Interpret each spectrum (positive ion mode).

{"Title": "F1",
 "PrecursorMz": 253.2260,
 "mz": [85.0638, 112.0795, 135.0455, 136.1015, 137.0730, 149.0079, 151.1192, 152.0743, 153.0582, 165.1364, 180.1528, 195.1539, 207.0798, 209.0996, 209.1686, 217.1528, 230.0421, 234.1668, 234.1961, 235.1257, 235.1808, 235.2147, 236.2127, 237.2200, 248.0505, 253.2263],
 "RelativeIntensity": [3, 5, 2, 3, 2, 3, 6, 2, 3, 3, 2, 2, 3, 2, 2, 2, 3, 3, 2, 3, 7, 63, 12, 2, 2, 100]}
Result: Precursor loses H2O to 235.2147. Formula candidates: C15H29N2O+ 0.83. If C15H29N2O+: main product ions: 235.2147 C15H27N2+, 85.0638 C5H9O+. RT 3.8 min.

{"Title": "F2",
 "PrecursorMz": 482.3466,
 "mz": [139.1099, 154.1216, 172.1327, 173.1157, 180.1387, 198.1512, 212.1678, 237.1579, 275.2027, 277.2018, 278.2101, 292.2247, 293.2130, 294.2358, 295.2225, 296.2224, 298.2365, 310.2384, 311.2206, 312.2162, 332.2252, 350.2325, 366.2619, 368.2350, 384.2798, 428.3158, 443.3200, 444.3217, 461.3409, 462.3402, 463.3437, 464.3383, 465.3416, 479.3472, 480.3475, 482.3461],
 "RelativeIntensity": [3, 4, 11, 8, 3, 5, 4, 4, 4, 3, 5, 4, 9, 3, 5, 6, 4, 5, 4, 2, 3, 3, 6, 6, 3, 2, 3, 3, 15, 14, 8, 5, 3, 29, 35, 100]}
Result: Precursor loses H2O to 464.3383, HF to 462.3402. RT 4.3 min.

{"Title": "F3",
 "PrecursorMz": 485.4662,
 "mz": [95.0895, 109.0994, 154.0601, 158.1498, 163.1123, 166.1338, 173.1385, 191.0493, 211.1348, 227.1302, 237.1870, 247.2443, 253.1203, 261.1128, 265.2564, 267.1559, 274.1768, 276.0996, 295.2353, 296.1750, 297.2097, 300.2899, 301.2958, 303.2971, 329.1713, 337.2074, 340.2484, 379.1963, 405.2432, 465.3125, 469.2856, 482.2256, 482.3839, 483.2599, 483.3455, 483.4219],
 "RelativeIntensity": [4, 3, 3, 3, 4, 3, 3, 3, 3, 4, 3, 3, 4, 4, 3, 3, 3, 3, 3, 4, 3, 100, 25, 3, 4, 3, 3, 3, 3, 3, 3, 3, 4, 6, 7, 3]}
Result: Formula candidates: C29H61N2O3+ 0.12. RT 4.7 min.

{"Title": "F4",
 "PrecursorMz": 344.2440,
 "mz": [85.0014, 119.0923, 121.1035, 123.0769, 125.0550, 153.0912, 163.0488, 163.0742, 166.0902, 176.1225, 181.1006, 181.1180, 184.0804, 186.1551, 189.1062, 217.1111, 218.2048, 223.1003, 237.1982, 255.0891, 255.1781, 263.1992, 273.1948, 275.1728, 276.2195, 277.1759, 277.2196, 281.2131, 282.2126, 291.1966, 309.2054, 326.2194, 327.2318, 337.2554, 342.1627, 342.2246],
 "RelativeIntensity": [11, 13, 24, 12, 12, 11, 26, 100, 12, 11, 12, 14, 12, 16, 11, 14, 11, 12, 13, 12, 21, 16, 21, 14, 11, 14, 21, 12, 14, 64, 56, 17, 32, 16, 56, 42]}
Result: The ion is C18H34NO5+. This scan alone may not settle the call. RT 4.8 min.

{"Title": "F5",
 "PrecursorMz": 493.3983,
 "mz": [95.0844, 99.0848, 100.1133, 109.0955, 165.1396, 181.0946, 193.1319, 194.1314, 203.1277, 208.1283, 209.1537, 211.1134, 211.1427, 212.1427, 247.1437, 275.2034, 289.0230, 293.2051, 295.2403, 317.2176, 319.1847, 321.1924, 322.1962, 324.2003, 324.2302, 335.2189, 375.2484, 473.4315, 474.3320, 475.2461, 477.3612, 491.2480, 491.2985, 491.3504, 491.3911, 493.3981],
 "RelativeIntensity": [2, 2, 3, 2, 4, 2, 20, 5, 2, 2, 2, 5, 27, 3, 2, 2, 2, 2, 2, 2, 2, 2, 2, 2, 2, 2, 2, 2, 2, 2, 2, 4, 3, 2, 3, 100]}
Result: By mass alone: 165.1396 C10H17N2+, 100.1133 C6H14N+. RT 5.5 min.

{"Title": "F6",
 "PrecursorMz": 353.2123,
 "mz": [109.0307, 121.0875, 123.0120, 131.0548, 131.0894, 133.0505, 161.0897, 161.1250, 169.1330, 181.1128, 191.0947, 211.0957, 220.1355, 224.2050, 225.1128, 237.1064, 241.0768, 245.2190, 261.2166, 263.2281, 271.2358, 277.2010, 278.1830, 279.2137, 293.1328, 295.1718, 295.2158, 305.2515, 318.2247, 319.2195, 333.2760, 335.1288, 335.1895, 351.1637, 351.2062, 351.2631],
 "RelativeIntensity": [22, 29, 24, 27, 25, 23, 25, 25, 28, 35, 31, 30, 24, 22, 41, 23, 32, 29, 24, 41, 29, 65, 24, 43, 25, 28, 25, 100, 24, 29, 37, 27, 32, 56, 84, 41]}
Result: Precursor loses C2H2O3 to 279.2137, C2H5NO2 to 278.1830. RT 5.9 min.

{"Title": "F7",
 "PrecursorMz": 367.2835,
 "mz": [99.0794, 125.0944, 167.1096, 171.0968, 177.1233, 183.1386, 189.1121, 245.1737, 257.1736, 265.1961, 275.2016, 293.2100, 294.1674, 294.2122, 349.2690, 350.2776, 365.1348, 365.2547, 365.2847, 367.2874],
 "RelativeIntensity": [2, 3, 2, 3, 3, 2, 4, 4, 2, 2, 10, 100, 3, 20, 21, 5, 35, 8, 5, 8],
 "assignment": ["", "", "", "", "", "", "", "", "", "", "", "C18H29O3+ loss of C4H10O", "", "", "", "", "", "", "", "C22H39O4+ precursor"]}
Result: Best ion formula, uncertain: C22H39O4+. RT 7.3 min.

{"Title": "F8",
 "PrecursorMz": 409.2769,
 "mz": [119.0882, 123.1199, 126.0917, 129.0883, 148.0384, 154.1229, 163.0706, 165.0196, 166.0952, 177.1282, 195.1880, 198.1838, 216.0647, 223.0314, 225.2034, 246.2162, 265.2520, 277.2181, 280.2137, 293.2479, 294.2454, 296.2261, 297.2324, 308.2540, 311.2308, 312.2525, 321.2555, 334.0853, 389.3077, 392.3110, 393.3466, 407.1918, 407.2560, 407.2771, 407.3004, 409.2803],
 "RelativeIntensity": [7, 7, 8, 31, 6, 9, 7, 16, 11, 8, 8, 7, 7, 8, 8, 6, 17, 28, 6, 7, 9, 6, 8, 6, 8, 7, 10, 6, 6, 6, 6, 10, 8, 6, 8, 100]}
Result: Formula candidates: C21H37N4O4+ 0.11. RT 7.7 min.

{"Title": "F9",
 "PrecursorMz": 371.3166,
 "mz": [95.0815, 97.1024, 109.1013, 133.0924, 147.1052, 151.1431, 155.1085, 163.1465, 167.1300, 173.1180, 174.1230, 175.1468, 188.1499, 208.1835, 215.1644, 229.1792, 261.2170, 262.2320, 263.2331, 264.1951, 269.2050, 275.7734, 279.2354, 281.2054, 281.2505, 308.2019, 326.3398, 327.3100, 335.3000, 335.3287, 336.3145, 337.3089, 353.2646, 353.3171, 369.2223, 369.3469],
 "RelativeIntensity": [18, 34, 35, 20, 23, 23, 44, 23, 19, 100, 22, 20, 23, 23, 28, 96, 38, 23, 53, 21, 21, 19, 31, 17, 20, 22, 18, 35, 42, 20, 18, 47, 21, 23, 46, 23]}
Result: By mass alone: 155.1085 C9H15O2+, 97.1024 C7H13+. RT 7.9 min.

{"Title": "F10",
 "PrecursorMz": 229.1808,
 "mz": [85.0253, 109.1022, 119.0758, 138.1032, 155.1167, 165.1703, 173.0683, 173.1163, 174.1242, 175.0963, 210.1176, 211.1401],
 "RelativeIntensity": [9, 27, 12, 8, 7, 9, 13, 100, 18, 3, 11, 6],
 "assignment": ["", "C8H13+", "", "", "", "", "", "C9H17O3+ loss of C4H8", "", "", "", ""]}
Result: C13H25O3+; most likely C13H24O3 as [M+H]+. No structure assigned. This scan alone may not settle the call. RT 7.9 min.

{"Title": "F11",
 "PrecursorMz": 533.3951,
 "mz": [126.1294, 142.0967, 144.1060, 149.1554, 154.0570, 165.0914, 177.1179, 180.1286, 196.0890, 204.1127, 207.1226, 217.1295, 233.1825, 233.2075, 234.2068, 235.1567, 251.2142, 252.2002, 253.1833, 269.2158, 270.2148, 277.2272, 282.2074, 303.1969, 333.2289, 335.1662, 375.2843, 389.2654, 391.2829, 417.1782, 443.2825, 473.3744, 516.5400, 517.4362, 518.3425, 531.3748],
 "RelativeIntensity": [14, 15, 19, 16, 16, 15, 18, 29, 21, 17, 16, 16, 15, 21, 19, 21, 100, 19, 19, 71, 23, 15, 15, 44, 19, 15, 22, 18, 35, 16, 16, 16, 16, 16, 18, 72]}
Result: Precursor loses C2H4O2 to 473.3744. By mass alone: 126.1294 C8H16N+. RT 8.4 min.

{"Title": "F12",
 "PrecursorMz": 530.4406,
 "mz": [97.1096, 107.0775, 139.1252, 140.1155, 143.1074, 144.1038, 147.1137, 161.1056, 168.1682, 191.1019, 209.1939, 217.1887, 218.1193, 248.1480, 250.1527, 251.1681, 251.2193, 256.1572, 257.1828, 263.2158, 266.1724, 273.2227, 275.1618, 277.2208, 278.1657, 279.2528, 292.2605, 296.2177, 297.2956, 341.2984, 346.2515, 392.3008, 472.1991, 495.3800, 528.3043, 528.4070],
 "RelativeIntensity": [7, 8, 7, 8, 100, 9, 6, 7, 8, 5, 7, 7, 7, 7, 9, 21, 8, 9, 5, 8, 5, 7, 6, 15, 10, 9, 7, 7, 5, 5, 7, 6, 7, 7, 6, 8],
 "assignment": ["", "", "", "", "C8H15O2+", "", "", "", "", "", "", "", "C13H16NO2+", "C11H22NO5+", "", "", "", "C13H22NO4+", "", "", "", "C19H29O+", "C17H23O3+", "", "", "", "", "", "", "", "", "C20H42NO6+", "", "", "", ""]}
Result: Best ion formula, uncertain: C30H60NO6+. RT 8.7 min.

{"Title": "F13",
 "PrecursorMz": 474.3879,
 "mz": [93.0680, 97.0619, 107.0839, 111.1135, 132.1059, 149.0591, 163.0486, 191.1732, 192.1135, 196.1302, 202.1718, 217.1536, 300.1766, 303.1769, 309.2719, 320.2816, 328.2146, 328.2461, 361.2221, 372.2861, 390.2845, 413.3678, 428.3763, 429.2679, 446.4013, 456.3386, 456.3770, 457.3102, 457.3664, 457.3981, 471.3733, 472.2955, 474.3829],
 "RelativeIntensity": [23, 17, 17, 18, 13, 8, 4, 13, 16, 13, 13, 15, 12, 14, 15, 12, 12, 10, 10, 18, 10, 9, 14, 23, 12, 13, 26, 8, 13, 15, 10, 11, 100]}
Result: Precursor loses NH3 to 457.3664, H2O to 456.3770. RT 8.9 min.

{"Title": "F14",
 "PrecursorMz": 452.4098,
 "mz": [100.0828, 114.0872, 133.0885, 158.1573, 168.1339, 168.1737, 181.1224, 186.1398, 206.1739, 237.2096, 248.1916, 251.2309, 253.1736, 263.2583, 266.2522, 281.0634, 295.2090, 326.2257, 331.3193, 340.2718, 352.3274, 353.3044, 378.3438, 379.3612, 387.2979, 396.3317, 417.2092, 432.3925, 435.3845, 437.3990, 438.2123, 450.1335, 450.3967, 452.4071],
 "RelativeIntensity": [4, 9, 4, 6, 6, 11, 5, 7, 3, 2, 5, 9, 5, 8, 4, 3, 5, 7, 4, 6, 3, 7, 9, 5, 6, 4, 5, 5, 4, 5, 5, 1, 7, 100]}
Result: Precursor loses NH3 to 435.3845. By mass alone: 168.1737 C11H22N+. RT 9.1 min.

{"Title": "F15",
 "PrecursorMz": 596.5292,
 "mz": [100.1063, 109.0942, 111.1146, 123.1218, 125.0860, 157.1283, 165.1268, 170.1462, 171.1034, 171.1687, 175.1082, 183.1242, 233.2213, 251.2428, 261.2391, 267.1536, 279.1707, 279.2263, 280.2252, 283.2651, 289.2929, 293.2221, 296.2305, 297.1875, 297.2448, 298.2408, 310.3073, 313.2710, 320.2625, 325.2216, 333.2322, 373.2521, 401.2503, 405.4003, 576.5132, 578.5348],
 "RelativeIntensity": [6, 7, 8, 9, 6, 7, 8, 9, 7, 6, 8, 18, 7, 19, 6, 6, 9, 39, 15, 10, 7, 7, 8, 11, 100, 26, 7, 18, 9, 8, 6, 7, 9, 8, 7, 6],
 "assignment": ["", "", "", "", "", "", "C11H17O+", "", "C9H15O3+", "", "", "", "", "", "", "", "", "", "C17H30NO2+", "C18H35O2+", "", "", "", "", "", "C17H32NO3+", "C20H40NO+", "C19H37O3+", "", "", "", "", "", "", "", ""]}
Result: Best ion formula, uncertain: C36H70NO5+. This scan alone may not settle the call. RT 9.5 min.

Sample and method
Source: Homo sapiens
Mass spectrometer: maXis
Method: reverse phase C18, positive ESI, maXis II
Clinical group: deceased
Extract: 80% methanol
Treatment: decomposition of donor body outdoors
Material: skin swab
Dataset: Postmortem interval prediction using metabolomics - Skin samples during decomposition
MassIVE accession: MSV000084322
